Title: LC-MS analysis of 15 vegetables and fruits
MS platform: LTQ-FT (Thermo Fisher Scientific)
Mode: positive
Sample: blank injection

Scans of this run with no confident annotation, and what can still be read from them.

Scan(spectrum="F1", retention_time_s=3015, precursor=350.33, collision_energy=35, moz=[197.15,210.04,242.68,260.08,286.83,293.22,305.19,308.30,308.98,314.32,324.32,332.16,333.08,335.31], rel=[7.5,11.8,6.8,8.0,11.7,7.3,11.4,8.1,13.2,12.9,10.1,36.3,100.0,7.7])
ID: Tentative composition C19H44NO4+. This spectrum alone may not be enough to confirm it.

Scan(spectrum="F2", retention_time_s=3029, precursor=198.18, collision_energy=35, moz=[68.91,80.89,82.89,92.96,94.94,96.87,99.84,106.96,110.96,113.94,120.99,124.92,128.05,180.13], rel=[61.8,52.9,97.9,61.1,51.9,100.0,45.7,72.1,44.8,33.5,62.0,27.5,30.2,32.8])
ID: Tentative composition C12H24NO+. This spectrum alone may not be enough to confirm it.

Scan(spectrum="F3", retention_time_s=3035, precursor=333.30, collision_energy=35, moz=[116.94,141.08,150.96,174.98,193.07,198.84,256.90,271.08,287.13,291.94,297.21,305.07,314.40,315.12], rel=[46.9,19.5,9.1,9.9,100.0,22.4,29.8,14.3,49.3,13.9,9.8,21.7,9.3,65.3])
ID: Tentative composition C19H41O4+. This spectrum alone may not be enough to confirm it.

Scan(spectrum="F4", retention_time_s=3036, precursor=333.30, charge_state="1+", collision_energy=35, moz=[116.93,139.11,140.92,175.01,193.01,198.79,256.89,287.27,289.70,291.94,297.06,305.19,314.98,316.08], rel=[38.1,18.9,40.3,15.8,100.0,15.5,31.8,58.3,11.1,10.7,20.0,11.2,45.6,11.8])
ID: Tentative composition C19H41O4+. This spectrum alone may not be enough to confirm it.

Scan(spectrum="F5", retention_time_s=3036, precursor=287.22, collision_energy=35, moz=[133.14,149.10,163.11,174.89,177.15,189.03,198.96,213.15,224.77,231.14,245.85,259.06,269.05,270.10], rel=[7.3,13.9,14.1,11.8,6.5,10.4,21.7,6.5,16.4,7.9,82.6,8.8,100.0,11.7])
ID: Tentative composition C16H31O4+. This spectrum alone may not be enough to confirm it.

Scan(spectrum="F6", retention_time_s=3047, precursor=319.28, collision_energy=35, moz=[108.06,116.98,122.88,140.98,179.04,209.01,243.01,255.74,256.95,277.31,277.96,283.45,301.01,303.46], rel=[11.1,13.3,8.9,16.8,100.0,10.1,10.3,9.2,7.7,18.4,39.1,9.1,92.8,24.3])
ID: Tentative composition C18H39O4+. This spectrum alone may not be enough to confirm it.

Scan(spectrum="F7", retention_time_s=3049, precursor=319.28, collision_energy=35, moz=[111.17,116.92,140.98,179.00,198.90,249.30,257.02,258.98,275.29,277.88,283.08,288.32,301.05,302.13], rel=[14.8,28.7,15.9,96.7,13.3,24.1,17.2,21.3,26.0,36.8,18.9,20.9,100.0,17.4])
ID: Tentative composition C18H39O4+. This spectrum alone may not be enough to confirm it.

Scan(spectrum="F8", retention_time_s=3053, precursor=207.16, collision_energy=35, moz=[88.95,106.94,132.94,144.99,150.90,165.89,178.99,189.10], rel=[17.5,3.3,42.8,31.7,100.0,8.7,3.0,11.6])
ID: Tentative composition C10H23O4+. This spectrum alone may not be enough to confirm it. The spectrum may be mixed.

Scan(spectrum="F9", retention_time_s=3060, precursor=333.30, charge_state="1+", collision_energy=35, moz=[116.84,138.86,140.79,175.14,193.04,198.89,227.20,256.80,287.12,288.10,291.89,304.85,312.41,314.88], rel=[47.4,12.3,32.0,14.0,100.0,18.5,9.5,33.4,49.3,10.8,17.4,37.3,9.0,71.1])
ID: Tentative composition C19H41O4+. This spectrum alone may not be enough to confirm it.

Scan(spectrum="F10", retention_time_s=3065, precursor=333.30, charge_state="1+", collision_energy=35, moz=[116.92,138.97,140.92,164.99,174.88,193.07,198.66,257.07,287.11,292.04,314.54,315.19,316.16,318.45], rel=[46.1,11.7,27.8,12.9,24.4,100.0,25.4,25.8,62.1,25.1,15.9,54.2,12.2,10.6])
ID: Tentative composition C19H41O4+. This spectrum alone may not be enough to confirm it.

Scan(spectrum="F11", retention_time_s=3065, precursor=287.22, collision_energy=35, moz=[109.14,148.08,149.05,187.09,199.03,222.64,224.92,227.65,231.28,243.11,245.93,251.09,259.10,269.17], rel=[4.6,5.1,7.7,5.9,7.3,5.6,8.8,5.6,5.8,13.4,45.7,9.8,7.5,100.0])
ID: Tentative composition C16H31O4+. This spectrum alone may not be enough to confirm it.

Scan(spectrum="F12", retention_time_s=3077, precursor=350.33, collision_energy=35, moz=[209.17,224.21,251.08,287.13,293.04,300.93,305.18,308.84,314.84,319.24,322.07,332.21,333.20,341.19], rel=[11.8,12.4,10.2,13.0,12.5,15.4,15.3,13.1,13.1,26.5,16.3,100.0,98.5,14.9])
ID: Tentative composition C19H44NO4+. This spectrum alone may not be enough to confirm it.

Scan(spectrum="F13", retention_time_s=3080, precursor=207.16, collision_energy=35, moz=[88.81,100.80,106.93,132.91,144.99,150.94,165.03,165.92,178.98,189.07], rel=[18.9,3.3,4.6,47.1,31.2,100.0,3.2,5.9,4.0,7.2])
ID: Tentative composition C10H23O4+. This spectrum alone may not be enough to confirm it.

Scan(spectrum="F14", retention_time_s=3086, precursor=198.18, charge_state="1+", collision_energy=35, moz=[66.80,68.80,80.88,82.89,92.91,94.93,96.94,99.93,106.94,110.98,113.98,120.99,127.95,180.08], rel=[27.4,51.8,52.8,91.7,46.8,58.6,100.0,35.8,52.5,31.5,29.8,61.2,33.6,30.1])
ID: Tentative composition C12H24NO+. This spectrum alone may not be enough to confirm it.

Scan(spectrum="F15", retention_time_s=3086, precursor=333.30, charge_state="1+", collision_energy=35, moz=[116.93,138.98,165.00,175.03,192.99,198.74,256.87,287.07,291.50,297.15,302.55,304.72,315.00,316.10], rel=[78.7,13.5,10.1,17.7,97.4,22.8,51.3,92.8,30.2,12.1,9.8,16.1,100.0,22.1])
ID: Tentative composition C19H41O4+. This spectrum alone may not be enough to confirm it.

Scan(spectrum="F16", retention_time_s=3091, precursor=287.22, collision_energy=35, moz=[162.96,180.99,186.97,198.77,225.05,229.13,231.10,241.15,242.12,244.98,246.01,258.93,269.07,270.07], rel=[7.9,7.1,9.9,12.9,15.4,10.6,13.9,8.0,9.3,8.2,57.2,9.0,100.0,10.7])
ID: Tentative composition C16H31O4+. This spectrum alone may not be enough to confirm it.

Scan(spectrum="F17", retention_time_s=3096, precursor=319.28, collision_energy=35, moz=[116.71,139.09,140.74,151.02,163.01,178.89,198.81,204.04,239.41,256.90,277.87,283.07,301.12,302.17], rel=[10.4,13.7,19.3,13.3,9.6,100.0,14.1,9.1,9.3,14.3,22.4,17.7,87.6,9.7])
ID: Tentative composition C18H39O4+. This spectrum alone may not be enough to confirm it.

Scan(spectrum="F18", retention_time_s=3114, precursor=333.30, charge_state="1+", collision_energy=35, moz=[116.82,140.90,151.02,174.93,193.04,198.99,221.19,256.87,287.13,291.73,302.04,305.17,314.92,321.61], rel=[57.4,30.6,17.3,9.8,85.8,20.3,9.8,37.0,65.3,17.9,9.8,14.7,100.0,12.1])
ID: Tentative composition C19H41O4+. This spectrum alone may not be enough to confirm it.

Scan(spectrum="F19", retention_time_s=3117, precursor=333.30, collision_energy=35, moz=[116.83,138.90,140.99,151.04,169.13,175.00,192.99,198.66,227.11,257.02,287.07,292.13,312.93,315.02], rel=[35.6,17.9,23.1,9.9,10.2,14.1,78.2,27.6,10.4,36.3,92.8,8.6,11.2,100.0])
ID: Tentative composition C19H41O4+. This spectrum alone may not be enough to confirm it.

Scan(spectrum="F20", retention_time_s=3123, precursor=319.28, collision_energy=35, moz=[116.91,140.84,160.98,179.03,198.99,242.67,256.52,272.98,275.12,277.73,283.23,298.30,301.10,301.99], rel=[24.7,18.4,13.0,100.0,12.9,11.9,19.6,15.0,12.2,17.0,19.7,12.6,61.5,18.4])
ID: Tentative composition C18H39O4+. This spectrum alone may not be enough to confirm it.

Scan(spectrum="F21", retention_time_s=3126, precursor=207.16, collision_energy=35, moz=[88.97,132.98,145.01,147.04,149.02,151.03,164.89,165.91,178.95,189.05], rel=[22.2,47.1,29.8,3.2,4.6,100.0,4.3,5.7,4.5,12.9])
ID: Tentative composition C10H23O4+. This spectrum alone may not be enough to confirm it. The spectrum may be mixed.

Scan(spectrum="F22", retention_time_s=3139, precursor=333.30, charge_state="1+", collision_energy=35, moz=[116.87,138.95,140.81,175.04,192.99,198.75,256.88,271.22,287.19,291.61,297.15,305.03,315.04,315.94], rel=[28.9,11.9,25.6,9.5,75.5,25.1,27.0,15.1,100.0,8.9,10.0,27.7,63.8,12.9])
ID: Tentative composition C19H41O4+. This spectrum alone may not be enough to confirm it.

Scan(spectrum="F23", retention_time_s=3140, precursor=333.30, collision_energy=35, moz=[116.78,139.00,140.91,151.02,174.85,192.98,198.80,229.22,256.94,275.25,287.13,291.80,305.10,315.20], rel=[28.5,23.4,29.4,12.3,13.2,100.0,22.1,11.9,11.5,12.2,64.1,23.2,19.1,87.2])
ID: Tentative composition C19H41O4+. This spectrum alone may not be enough to confirm it.

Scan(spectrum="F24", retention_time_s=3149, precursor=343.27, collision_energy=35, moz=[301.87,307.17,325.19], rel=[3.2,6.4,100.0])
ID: Tentative composition C20H39O2S+. This spectrum alone may not be enough to confirm it.

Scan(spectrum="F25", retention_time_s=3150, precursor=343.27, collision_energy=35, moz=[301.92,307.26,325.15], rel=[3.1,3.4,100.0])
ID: Tentative composition C20H39O2S+. This spectrum alone may not be enough to confirm it.

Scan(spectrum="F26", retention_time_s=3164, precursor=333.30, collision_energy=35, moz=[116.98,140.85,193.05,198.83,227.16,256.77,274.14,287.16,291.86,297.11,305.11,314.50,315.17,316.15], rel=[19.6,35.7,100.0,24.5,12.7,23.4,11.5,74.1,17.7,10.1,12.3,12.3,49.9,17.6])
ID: Tentative composition C19H41O4+. This spectrum alone may not be enough to confirm it.

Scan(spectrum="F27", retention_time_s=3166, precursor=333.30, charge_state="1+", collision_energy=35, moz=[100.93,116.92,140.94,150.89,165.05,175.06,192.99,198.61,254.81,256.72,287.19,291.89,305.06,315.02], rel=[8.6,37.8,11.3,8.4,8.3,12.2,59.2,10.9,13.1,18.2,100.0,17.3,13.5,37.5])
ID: Tentative composition C19H41O4+. This spectrum alone may not be enough to confirm it.

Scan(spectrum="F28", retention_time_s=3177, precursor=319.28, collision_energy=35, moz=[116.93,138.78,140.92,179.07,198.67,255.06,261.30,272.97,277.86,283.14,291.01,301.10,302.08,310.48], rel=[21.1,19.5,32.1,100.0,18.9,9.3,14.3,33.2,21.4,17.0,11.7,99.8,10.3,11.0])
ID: Tentative composition C18H39O4+. This spectrum alone may not be enough to confirm it.

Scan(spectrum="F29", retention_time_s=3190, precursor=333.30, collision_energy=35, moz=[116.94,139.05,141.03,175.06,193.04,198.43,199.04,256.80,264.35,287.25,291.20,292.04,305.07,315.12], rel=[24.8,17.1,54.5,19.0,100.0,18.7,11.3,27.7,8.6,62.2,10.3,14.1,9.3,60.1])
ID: Tentative composition C19H41O4+. This spectrum alone may not be enough to confirm it.
